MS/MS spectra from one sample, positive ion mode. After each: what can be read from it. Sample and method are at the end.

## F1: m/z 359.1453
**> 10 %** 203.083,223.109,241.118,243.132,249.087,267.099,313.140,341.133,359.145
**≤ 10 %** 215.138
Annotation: Neutral losses: CH2O2 to 313.140. Ion C15H23N2O8+, likely [M+H]+ of C15H22N2O8; structure open. Confidence 0.78. tR 2.3 min.

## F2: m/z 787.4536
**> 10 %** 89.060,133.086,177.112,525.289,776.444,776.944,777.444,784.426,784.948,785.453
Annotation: Fragments with one fitting formula: 133.086 C6H13O3+. tR 3.8 min.

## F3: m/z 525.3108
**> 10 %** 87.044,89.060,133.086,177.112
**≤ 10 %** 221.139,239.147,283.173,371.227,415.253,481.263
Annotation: Fragments with one fitting formula: 133.086 C6H13O3+, 89.060 C4H9O2+, 87.044 C4H7O2+. tR 3.8 min.

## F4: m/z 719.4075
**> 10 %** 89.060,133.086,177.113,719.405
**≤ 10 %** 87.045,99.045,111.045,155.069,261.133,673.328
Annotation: Fragments with one fitting formula: 133.086 C6H13O3+. tR 3.2 min.

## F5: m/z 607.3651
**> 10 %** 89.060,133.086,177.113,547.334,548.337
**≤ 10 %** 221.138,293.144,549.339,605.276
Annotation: Fragments with one fitting formula: 133.086 C6H13O3+, 89.060 C4H9O2+. tR 3.1 min.

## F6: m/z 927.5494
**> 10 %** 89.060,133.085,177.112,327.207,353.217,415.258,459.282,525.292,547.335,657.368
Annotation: Fragments with one fitting formula: 133.085 C6H13O3+. tR 4.0 min.

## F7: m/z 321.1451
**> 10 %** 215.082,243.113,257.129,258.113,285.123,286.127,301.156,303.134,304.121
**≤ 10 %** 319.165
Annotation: Neutral losses: H2O to 303.134, 2 H2O to 285.123, CH2O2 + H2O to 257.129. Ion C16H21N2O5+, likely [M+H]+ of C16H20N2O5; structure open. Confidence 0.87. tR 3.3 min.

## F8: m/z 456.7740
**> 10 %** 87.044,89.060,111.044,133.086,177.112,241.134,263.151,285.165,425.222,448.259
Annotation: Fragments with one fitting formula: 111.044 C6H7O2+, 89.060 C4H9O2+, 87.044 C4H7O2+. tR 3.4 min.

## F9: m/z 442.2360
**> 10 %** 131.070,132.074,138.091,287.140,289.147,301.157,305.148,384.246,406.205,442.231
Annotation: Fragments with one fitting formula: 131.070 C6H11O3+. tR 4.1 min.

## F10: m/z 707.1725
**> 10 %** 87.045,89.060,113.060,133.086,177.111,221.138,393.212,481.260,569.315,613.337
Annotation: Fragments with one fitting formula: 133.086 C6H13O3+, 113.060 C6H9O2+, 89.060 C4H9O2+. tR 4.0 min.

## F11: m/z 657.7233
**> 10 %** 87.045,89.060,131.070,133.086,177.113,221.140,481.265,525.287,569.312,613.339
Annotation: Fragments with one fitting formula: 133.086 C6H13O3+, 131.070 C6H11O3+, 89.060 C4H9O2+. tR 3.9 min.

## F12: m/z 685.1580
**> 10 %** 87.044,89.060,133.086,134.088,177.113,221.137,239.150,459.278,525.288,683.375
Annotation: Fragments with one fitting formula: 133.086 C6H13O3+, 89.060 C4H9O2+, 87.044 C4H7O2+. tR 4.0 min.

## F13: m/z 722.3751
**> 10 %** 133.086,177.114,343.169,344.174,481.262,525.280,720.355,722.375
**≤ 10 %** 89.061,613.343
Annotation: Fragments with one fitting formula: 133.086 C6H13O3+. tR 4.0 min.

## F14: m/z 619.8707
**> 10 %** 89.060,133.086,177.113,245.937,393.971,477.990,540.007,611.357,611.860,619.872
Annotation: Fragments with one fitting formula: 133.086 C6H13O3+, 89.060 C4H9O2+. tR 3.5 min.

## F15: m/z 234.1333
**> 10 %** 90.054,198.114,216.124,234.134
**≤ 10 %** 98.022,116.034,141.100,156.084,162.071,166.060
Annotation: Neutral losses: H2O to 216.124. Best ion formula, uncertain: C10H20NO5+. Confidence 0.64. tR 2.3 min.

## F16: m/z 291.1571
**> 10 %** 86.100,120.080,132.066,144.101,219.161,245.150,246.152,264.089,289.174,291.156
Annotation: Fragments with one fitting formula: 132.066 C5H10NO3+. tR 2.2 min.

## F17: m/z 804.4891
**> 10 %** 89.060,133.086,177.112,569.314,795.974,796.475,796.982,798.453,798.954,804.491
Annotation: Fragments with one fitting formula: 133.086 C6H13O3+, 89.060 C4H9O2+. tR 3.8 min.

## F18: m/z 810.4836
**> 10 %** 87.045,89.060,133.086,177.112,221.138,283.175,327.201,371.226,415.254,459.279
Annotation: Fragments with one fitting formula: 133.086 C6H13O3+, 89.060 C4H9O2+. tR 3.9 min.

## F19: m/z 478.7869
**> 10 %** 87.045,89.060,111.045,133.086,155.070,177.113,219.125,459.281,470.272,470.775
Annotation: Fragments with one fitting formula: 155.070 C8H11O3+, 133.086 C6H13O3+, 89.060 C4H9O2+. tR 3.5 min.

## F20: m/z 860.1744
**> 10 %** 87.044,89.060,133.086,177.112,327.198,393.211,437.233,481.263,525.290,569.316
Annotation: Fragments with one fitting formula: 133.086 C6H13O3+, 87.044 C4H7O2+. tR 4.0 min.

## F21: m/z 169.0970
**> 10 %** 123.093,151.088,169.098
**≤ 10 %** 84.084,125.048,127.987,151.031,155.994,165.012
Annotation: Best ion formula, uncertain: C8H13N2O2+. Possibly formed in the source. tR 2.2 min.

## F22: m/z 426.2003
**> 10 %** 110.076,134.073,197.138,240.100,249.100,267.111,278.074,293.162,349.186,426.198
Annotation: Not annotated. tR 2.4 min.

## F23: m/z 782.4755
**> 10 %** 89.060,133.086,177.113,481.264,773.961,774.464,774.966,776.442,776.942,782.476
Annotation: Fragments with one fitting formula: 133.086 C6H13O3+, 89.060 C4H9O2+. tR 3.7 min.

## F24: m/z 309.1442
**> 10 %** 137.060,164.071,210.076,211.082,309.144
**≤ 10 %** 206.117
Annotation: Fragments: 210.076 C10H12NO4+, 164.071 C9H10NO2+, 137.060 C8H9O2+. Ion C15H21N2O5+, likely [M+H]+ of C15H20N2O5; structure open. Confidence 0.84. tR 2.5 min.

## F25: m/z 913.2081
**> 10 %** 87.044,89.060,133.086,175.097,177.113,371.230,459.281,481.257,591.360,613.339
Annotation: Fragments with one fitting formula: 133.086 C6H13O3+, 89.060 C4H9O2+, 87.044 C4H7O2+. tR 4.0 min.

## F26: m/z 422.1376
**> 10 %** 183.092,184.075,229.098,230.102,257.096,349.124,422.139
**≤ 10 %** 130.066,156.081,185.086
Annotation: Fragments with one fitting formula: 156.081 C11H10N+. tR 2.8 min.

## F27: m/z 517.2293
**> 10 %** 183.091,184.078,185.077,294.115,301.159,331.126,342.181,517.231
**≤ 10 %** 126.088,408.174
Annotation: No annotation. tR 4.0 min.

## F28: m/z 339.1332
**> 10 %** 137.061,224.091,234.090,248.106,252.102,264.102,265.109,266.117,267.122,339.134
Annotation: Neutral losses: C2H5NO2 to 264.102. [M+H]+ of C19H18N2O4; a weak lead is COc1cc(C2NC(C(=O)O)Cc3c2[nH]c2ccccc32)ccc1O or something close to it. Confidence 0.51. tR 3.1 min.
Ranked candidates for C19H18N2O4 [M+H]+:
COc1cc(C2NC(C(=O)O)Cc3c2[nH]c2ccccc32)ccc1O: 27%
COc1ccc(C2NC(C(=O)O)Cc3c2[nH]c2ccccc32)cc1O: 15%
other: 58%

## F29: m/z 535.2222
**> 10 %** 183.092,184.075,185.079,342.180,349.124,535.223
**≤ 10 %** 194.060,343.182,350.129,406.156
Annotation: Candidate ion formulas, none certain: C19H36N4NaO12+ (87% of fragment height). tR 3.9 min.

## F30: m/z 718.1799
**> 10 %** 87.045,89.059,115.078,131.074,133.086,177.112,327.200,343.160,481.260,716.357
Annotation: Fragments with one fitting formula: 133.086 C6H13O3+, 89.059 C4H9O2+. tR 4.1 min.

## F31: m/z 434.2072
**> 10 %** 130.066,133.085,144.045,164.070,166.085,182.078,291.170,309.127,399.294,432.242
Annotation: Best ion formula, uncertain: C25H28N3O4+. A better scan would help confirm this. Confidence 0.73. tR 4.2 min.

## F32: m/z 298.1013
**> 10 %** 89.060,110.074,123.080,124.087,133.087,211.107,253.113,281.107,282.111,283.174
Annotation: Fragments with one fitting formula: 124.087 C6H10N3+, 89.060 C4H9O2+. tR 2.5 min.

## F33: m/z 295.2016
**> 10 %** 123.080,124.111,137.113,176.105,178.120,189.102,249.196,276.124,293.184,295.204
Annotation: Neutral losses: CH2O2 to 249.196. tR 2.7 min.

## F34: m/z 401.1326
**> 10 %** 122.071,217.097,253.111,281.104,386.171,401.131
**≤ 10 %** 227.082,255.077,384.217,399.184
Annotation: No annotation. tR 2.7 min.

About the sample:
Sample origin: Homo sapiens
Mass spectrometer: maXis impact HD
Material: stool (fecal swab)
Method: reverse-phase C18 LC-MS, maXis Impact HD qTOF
Extract: 90% ethanol-water
Project: American Gut Phase 1 - Metabolomics
